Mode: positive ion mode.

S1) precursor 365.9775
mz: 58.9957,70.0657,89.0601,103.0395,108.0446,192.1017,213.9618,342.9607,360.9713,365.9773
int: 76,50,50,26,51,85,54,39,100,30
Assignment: By mass alone: 108.0446 C6H6NO+, 103.0395 C4H7O3+, 89.0601 C4H9O2+, 70.0657 C4H8N+. Possible markers: 89.0601 (polyethylene glycol unit), 70.0657 (proline immonium). Retention 141 s.

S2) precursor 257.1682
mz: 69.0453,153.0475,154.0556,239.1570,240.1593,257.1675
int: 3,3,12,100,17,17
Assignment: Tentative composition C13H25N2OS+. Retention 141 s.

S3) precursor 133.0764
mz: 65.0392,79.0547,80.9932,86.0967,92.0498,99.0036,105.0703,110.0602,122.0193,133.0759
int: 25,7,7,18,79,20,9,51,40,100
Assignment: Tentative composition C8H9N2+. Possibly formed in the source. Retention 144 s.

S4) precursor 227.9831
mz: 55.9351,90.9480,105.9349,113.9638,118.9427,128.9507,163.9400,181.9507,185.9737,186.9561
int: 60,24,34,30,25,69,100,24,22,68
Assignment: Reads as inorganic or metal-containing ion. Confidence 0.65. Retention 144 s.

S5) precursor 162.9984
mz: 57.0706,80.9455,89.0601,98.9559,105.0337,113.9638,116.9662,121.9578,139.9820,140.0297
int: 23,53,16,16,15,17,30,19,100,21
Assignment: Reads as inorganic or metal-containing ion. Confidence 0.80. Retention 144 s.

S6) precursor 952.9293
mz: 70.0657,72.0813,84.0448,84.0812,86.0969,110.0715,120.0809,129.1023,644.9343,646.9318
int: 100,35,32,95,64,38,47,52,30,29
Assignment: By mass alone: 129.1023 C6H13N2O+, 120.0809 C8H10N+, 110.0715 C5H8N3+, 86.0969 C5H12N+, 84.0812 C5H10N+, 84.0448 C4H6NO+, 72.0813 C4H10N+, 70.0657 C4H8N+. Possible markers: 120.0809 (phenylalanine immonium), 110.0715 (histidine immonium), 86.0969 (leucine or isoleucine immonium). Retention 145 s.

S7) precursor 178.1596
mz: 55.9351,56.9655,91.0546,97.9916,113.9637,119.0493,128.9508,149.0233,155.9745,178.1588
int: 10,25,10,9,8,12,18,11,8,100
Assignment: Tentative composition C12H20N+. The call may need more than this one scan. Retention 146 s.

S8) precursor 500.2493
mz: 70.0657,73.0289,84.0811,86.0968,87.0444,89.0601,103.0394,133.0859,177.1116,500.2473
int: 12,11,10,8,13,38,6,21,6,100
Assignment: By mass alone: 133.0859 C6H13O3+, 103.0394 C4H7O3+, 89.0601 C4H9O2+, 87.0444 C4H7O2+, 86.0968 C5H12N+, 84.0811 C5H10N+, 73.0289 C3H5O2+, 70.0657 C4H8N+. Possible markers: 133.0859 (polyethylene glycol unit), 89.0601 (polyethylene glycol unit), 86.0968 (leucine or isoleucine immonium). Retention 146 s.

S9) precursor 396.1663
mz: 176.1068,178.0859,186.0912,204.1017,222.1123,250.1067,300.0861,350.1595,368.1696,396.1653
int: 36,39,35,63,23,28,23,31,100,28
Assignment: C19H26NO8+; most likely C19H25NO8 as [M+H]+. No structure assigned. Confidence 0.87. Retention 147 s.
Assigned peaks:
- m/z 396.1653 precursor
- m/z 350.1595 C18H24NO6+
- m/z 300.0861 C16H14NO5+
- m/z 222.1123 C12H16NO3+
- m/z 204.1017 C12H14NO2+
- m/z 186.0912 C12H12NO+
- m/z 178.0859 C10H12NO2+
- m/z 176.1068 C11H14NO+

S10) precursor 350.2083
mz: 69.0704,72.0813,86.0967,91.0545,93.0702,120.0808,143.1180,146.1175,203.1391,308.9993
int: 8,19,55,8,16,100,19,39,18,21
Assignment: C18H28N3O4+; most likely C18H27N3O4 as [M+H]+. No structure assigned. Confidence 0.80. Retention 147 s.
Assigned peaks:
- m/z 203.1391 C9H19N2O3+
- m/z 146.1175 C7H16NO2+
- m/z 143.1180 C7H15N2O+
- m/z 120.0808 C8H10N+
- m/z 93.0702 C7H9+
- m/z 91.0545 C7H7+
- m/z 86.0967 C5H12N+
- m/z 72.0813 C4H10N+
- m/z 69.0704 C5H9+
Ranked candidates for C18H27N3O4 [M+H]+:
- Leu-Phe-Ala, CC(C)CC(N)C(=O)NC(Cc1ccccc1)C(=O)NC(C)C(=O)O: 0.10
- Phe-Ile-Ala, CCC(C)C(NC(=O)C(N)Cc1ccccc1)C(=O)NC(C)C(=O)O: 0.07
- Ala-Phe-Leu, CC(C)CC(NC(=O)C(Cc1ccccc1)NC(=O)C(C)N)C(=O)O: 0.05
- CCC(C)C(NC(=O)CNC(=O)C(N)Cc1ccccc1)C(=O)OC (in silico): 0.04
- other: 0.74

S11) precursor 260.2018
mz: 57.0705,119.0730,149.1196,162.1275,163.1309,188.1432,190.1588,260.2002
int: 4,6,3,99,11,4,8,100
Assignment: Tentative composition C17H26NO+. Confidence 0.66. Retention 147 s.
Assigned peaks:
- m/z 260.2002 precursor
- m/z 190.1588 C13H20N+
- m/z 162.1275 C11H16N+
- m/z 57.0705 C4H9+
Ranked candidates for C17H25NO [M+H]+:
- Vesamicol, OC1CCCCC1N1CCC(c2ccccc2)CC1: 0.35
- other: 0.65

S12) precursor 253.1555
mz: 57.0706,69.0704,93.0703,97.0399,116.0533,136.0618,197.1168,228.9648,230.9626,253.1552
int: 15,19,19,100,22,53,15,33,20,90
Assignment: By mass alone: 97.0399 C4H5N2O+, 93.0703 C7H9+, 69.0704 C5H9+. Retention 148 s.

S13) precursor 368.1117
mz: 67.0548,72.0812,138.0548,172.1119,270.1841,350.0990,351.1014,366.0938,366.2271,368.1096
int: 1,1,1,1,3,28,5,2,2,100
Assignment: Tentative composition C18H19NNaO6+. Another ion of the same compound would help confirm this. Retention 149 s.

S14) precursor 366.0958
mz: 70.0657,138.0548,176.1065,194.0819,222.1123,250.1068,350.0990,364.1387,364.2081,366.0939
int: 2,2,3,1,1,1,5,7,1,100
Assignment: Tentative composition C18H17NNaO6+. Another ion of the same compound would help confirm this. Retention 150 s.

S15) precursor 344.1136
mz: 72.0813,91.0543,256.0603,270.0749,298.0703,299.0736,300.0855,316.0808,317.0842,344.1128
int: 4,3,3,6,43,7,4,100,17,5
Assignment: Tentative composition C18H18NO6+. Retention 150 s.

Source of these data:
Acquired on: Q Exactive Plus
Run details: run type: standard; method: C8 reverse phase, positive mode ddMS2, Q Exactive Plus
Data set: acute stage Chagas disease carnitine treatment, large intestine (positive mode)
